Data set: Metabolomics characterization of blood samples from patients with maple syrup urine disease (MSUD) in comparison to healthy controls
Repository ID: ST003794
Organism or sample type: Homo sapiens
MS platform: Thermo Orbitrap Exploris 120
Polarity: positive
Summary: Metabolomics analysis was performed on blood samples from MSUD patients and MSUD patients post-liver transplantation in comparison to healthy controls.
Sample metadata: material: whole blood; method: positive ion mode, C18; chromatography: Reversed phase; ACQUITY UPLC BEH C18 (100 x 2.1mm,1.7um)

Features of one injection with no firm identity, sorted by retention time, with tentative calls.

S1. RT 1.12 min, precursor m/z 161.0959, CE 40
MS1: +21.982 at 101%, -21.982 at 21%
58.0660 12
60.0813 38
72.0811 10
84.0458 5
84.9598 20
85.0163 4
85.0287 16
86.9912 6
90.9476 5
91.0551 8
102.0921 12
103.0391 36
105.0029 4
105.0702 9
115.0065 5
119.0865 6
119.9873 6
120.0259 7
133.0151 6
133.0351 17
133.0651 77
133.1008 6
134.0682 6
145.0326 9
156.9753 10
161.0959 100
Tentative composition C11H13O+.

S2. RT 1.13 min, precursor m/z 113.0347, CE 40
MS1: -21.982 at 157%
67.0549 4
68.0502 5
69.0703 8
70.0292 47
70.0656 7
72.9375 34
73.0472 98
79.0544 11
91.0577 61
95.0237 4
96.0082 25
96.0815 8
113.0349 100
Composition C4H5N2O2+; not identified further. Much of the strong signal is not assigned to this ion.

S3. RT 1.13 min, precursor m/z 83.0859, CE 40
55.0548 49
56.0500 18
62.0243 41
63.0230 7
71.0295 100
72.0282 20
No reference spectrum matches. No formula scored well. Precursor loses C2H4 to 55.0548. Low-mass fragments fit 55.0548 C4H7+. The spectrum may be mixed.

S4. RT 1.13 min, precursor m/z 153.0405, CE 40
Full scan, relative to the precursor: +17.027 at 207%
55.0297 3 C2H3N2+ (loss of C3H2N2O2)
69.0334 2
69.0697 2
70.9795 6
71.9923 2
84.0110 5
88.9906 3
93.0700 2
95.0853 3
97.0644 6
102.0216 7
107.0861 2
109.1013 3
110.0349 45 C4H4N3O+ (loss of HNCO)
111.0413 2
112.0063 5
113.0089 3
121.0285 3
128.0453 5
130.0164 12
131.0182 3
135.1165 2
136.0135 14
136.0751 3
153.0402 100 C5H5N4O2+ (precursor)
Likely formula C5H4N4O2 ([M+H]+, ion C5H5N4O2+). Estimated probability 0.82.
Possible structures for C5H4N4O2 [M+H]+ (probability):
  0.23 Oxypurinol, O=c1nc2[nH][nH]cc-2c(=O)[nH]1
  0.05 7-hydroxy-1H-pyrazolo[5,4-d]pyrimidin-4-one, O=c1ncn(O)c2[nH]ncc12
  0.72 something else

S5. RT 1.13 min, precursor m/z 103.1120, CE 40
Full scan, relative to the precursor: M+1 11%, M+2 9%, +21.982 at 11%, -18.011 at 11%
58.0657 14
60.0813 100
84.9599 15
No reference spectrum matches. No formula scored well. Low-mass fragments fit 60.0813 C3H10N+, 58.0657 C3H8N+.

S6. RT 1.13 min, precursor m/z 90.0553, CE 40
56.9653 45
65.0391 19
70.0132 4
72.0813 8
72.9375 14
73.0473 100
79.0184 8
Reads as siloxane background ion. Estimated probability 0.95.

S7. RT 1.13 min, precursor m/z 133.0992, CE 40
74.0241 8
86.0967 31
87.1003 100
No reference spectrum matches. No formula scored well. Low-mass fragments fit 86.0967 C5H12N+, 74.0241 C2H4NO2+. The spectrum may be mixed.

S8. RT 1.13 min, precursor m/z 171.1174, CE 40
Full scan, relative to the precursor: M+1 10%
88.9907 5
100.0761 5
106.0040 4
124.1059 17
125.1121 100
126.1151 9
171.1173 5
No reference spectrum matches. No formula scored well. Precursor loses CH2O2 to 125.1121.

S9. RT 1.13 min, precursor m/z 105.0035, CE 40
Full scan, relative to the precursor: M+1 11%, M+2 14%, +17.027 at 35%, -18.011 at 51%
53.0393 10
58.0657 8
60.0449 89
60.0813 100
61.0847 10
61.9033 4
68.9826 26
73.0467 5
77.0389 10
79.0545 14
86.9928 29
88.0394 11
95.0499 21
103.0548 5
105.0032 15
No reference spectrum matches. No formula scored well. Precursor loses H2O to 86.9928, 2 H2O to 68.9826.

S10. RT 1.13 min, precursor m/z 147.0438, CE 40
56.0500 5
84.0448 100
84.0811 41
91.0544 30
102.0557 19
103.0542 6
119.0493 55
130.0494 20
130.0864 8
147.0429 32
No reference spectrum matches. No formula scored well. Precursor loses CO to 119.0493. Low-mass fragments fit 103.0542 C8H7+, 91.0544 C7H7+, 84.0811 C5H10N+, 84.0448 C4H6NO+, 56.0500 C3H6N+. The spectrum may be mixed.

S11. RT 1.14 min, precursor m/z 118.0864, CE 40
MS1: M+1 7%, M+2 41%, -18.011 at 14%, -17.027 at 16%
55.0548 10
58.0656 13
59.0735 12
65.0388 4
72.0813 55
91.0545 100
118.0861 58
Composition C5H12NO2+; not identified further. May be an in-source fragment.

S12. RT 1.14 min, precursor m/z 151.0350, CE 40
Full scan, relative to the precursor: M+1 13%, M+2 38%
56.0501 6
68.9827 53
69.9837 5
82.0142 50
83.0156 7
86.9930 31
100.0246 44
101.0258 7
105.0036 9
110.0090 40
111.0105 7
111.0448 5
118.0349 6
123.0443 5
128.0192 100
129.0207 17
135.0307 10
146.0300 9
Reads as magnesium adduct ion (MgC5H7N2O2+). Estimated probability 0.79.

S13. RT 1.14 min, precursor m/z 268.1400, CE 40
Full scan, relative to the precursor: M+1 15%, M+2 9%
86.0965 6 C5H12N+ (loss of C6H6N4O3)
136.0618 8 C5H6N5+ (loss of C6H12O3)
136.9312 4
137.0455 100 C5H5N4O+ (loss of C6H13NO2)
154.9409 4
Likely formula C11H17N5O3 ([M+H]+, ion C11H18N5O3+). Estimated probability 0.89.

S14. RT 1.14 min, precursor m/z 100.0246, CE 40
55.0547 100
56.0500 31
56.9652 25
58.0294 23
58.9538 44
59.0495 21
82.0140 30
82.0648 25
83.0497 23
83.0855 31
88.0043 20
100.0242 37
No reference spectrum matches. No formula scored well. Precursor loses H2O to 82.0140. The spectrum may be mixed.

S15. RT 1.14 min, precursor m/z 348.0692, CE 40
86.0967 4 C5H12N+
136.0615 100
136.0850 5
348.0696 17 C10H15N5O7P+ (precursor)
[M+H]+ of C10H14N5O7P, probably adenosine 5'-monophosphate, Nc1ncnc2c1ncn2C1OC(COP(=O)(O)O)C(O)C1O. Estimated probability 0.77.
Possible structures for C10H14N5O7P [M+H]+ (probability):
  0.77 adenosine 5'-monophosphate, Nc1ncnc2c1ncn2C1OC(COP(=O)(O)O)C(O)C1O
  0.05 2'-Adenylic acid, Nc1ncnc2c1ncn2C1OC(CO)C(O)C1OP(=O)(O)O
  0.04 3'-AMP, Nc1ncnc2c1ncn2C1OC(CO)C(OP(=O)(O)O)C1O
  0.03 7-(5-O-phosphono-ribofuranosyl)-7H-purin-2-amine, N=c1nc2ncn(C3OC(COP(=O)(O)O)C(O)C3O)c2c[nH]1
  0.11 something else
